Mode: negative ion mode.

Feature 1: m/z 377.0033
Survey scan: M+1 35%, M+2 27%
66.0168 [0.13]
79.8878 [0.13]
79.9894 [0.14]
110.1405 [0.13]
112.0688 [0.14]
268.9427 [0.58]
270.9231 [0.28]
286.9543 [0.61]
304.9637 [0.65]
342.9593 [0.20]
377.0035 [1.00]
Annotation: Reads as inorganic or metal-containing ion. RT 2.9 min.

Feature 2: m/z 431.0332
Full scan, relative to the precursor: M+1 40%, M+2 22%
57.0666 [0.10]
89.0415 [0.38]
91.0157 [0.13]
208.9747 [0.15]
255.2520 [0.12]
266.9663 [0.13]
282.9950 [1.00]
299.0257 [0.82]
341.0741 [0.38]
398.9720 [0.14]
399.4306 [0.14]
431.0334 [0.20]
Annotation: Unassigned. RT 2.8 min.

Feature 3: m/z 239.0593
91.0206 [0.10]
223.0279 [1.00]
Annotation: Ranked ion formulas (unconfirmed): C11H12ClN2O2- (93% of fragment height). Top candidate: [M-H]- of C11H13ClN2O2. RT 2.9 min.

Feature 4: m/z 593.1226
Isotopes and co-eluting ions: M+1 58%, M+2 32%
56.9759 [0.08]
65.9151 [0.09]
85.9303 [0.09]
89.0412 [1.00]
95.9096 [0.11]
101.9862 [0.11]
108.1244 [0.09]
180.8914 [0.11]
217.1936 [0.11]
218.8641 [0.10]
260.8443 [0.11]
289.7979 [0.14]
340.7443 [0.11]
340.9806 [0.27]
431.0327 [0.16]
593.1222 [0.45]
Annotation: Reads as inorganic or metal-containing ion. RT 2.7 min.

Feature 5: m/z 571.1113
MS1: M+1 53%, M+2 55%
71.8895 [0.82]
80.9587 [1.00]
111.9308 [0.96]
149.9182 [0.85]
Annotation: Reads as inorganic or metal-containing ion. RT 2.8 min.

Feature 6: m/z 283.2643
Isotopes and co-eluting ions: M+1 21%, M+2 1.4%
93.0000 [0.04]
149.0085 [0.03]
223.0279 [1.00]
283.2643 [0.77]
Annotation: Ion formula probably C18H35O2-. Much of the strong signal is not assigned to this ion. RT 3.0 min.

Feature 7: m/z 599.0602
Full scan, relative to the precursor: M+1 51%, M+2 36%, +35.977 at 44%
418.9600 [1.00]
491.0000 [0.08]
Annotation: Reads as inorganic or metal-containing ion. RT 2.8 min.

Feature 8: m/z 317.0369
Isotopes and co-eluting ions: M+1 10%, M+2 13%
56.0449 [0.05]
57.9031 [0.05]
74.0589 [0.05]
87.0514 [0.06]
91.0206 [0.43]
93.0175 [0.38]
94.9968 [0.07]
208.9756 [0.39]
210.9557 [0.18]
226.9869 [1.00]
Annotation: Reads as inorganic or metal-containing ion. RT 2.8 min.

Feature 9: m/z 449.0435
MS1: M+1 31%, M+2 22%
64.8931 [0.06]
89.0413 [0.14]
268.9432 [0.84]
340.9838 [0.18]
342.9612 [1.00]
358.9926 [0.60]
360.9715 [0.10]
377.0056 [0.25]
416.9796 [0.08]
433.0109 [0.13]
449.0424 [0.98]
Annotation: Reads as inorganic or metal-containing ion. A better scan would help confirm this. RT 3.0 min.

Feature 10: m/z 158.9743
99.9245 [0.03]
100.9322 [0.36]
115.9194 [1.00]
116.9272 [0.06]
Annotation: Reads as inorganic or metal-containing ion. RT 2.8 min.

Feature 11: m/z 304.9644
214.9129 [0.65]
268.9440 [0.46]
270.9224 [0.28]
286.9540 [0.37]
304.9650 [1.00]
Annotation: Reads as inorganic or metal-containing ion. RT 3.0 min.

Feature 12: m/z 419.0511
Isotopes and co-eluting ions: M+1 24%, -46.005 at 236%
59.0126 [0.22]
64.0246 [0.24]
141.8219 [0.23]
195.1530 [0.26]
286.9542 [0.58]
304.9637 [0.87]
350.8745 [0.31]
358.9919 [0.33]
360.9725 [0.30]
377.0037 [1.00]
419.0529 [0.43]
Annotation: Reads as inorganic or metal-containing ion. A better scan would help confirm this. RT 3.0 min.

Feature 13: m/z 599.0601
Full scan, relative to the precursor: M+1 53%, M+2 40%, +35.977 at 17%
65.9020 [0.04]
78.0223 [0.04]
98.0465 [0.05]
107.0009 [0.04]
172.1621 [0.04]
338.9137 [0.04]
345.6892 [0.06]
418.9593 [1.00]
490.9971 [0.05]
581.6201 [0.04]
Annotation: Reads as inorganic or metal-containing ion. RT 2.6 min.

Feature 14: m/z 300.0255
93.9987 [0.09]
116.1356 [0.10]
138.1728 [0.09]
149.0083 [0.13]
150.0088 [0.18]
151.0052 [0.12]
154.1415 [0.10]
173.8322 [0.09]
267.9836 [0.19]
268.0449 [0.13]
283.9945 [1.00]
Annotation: Ion formula probably C16H11ClNOS-. A better scan would help confirm this. RT 2.7 min.
Annotated peaks: m/z 283.9945 C15H7ClNOS- (loss of CH4)
Structure candidates for C16H12ClNOS [M-H]-, most likely first: 7% CC1=C(C(=O)c2ccccc2)Sc2cc(Cl)ccc2N1; 4% (7-chloro-1H-indol-3-yl)-(2-methylsulfanylphenyl)methanone, CSc1ccccc1C(=O)c1c[nH]c2c(Cl)cccc12; 3% (4-chloro-1H-indol-3-yl)-(2-methylsulfanylphenyl)methanone, CSc1ccccc1C(=O)c1c[nH]c2cccc(Cl)c12; 86% other

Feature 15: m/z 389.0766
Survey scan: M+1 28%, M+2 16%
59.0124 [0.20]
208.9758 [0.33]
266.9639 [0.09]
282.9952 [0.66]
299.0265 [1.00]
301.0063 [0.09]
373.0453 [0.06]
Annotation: Ranked ion formulas (unconfirmed): C13H17N4O8S- (84% of fragment height). RT 2.7 min.

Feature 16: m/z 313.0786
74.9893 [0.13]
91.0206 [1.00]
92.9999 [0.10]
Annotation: Ranked ion formulas (unconfirmed): C14H18ClN2O2S- (94% of fragment height). RT 2.6 min.

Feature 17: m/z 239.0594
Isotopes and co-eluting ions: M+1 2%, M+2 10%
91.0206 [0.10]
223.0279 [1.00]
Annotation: Ranked ion formulas (unconfirmed): C11H12ClN2O2- (92% of fragment height). Top candidate: [M-H]- of C11H13ClN2O2. RT 3.0 min.

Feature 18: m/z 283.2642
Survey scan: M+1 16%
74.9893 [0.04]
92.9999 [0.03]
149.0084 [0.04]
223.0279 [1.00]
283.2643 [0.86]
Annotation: Ion formula probably C18H35O2-. Much of the strong signal is not assigned to this ion. RT 2.9 min.

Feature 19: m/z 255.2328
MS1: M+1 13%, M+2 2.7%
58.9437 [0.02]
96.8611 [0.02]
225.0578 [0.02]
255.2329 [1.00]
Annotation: Ion formula probably C16H31O2-. RT 2.9 min.

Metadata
Sample origin: Homo sapiens
Acquired on: Thermo Scientific Q Exactive Orbitrap
Clinical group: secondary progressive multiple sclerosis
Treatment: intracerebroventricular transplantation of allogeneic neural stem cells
Method: lipidomics negative mode
Material: cerebrospinal fluid
Time: 1 month after transplantation
Sample: time group: FU1
Data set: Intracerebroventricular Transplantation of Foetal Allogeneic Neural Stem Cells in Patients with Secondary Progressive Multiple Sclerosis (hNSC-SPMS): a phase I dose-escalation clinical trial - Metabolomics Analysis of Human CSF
